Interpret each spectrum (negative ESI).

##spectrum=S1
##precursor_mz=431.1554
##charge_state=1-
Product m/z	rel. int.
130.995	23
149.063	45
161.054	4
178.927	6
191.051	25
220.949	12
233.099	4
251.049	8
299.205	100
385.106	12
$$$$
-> Best ion formula, uncertain: C19H27O11-. Some main peaks are unassigned, so the spectrum may be mixed. Elutes at 1981 s. CE 35.

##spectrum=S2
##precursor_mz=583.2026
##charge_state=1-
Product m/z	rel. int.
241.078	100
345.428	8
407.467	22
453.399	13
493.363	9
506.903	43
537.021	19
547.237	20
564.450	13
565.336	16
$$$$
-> Best ion formula, uncertain: C27H35O14-. Some main peaks are unassigned, so the spectrum may be mixed. Elutes at 1981 s. CE 35.

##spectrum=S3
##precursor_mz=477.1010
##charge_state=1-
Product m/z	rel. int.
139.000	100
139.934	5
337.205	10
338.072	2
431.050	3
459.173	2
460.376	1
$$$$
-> Tentative formulas, best first: C16H22N4O11P- (62% of fragment height). Elutes at 1985 s. CE 35.

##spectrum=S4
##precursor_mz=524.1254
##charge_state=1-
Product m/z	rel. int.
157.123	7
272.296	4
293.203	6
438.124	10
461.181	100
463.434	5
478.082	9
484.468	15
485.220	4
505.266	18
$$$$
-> Mass differences fit C3H2O3 to 438.124. Elutes at 1990 s. CE 35.

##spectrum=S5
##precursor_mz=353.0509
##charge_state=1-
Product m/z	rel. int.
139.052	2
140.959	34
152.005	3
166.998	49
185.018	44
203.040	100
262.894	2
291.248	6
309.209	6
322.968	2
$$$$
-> Tentative formulas, best first: C9H14N4O9P- (65% of fragment height). Elutes at 1991 s. CE 35.

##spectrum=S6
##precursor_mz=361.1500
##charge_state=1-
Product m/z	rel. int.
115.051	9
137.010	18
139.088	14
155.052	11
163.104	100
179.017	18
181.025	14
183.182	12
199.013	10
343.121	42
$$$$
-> Best ion formula, uncertain: C16H25O9-. This scan alone may not settle the call. Some main peaks are unassigned, so the spectrum may be mixed. Elutes at 2002 s. CE 35.

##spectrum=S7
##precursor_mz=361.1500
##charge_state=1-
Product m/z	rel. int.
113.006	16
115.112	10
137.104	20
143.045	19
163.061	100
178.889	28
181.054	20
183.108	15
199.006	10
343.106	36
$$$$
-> Best ion formula, uncertain: C16H25O9-. Some main peaks are unassigned, so the spectrum may be mixed. Elutes at 2004 s. CE 35.

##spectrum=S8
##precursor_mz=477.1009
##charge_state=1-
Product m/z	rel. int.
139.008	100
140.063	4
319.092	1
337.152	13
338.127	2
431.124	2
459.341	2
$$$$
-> Tentative formulas, best first: C18H25N2O9S2- (86% of fragment height). Elutes at 2010 s. CE 35.

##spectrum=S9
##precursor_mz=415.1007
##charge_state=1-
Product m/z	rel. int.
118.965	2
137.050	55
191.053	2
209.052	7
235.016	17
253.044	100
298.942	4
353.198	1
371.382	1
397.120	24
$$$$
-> Tentative formulas, best first: C20H20ClN4O2S- (72% of fragment height). Elutes at 2018 s. CE 35.

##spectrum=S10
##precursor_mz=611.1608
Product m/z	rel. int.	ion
209.023	6
371.040	53	C18H11O9-
401.167	44
431.260	16
449.253	9
473.260	19
491.106	100	C19H23O15-
503.268	10
521.251	12
593.303	20
$$$$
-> Best ion formula, uncertain: C27H31O16-. Elutes at 2023 s. CE 35.

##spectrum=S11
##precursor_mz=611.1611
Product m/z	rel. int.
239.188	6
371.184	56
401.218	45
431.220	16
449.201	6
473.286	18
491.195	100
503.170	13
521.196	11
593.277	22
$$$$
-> Best ion formula, uncertain: C27H31O16-. This scan alone may not settle the call. Elutes at 2027 s. CE 35.

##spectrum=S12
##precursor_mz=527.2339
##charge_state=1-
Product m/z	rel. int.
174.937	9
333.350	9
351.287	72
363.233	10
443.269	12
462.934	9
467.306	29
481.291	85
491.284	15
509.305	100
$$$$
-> Best ion formula, uncertain: C22H39O14-. Some main peaks are unassigned, so the spectrum may be mixed. Elutes at 2029 s. CE 35.

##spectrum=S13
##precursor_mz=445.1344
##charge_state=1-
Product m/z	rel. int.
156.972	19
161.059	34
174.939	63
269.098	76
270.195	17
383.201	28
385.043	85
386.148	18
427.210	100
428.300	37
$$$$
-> Best ion formula, uncertain: C19H25O12-. Some main peaks are unassigned, so the spectrum may be mixed. Elutes at 2030 s. CE 35.

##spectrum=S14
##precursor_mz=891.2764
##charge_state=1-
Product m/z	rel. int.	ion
445.209	100	C21H33O10-
446.238	30
605.154	3
745.447	6
794.378	3
806.383	3
847.798	3
860.185	11
873.646	3
874.583	3
$$$$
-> Best ion formula, uncertain: C38H51O24-. Elutes at 2039 s. CE 35.

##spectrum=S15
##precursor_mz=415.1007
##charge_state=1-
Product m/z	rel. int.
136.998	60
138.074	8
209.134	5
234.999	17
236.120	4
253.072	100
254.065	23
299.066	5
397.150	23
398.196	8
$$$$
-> Tentative formulas, best first: C17H23N2O6S2- (72% of fragment height). Elutes at 2050 s. CE 35.

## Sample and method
Listed for the study as a whole: Petroselinum crispum, blank sample
Acquired on: LTQ-FT (Thermo Fisher Scientific)
Run details: tissue: root; cultivar: Paramount; organism: Petroselinum crispum
Data set: LC-MS analysis of parsley
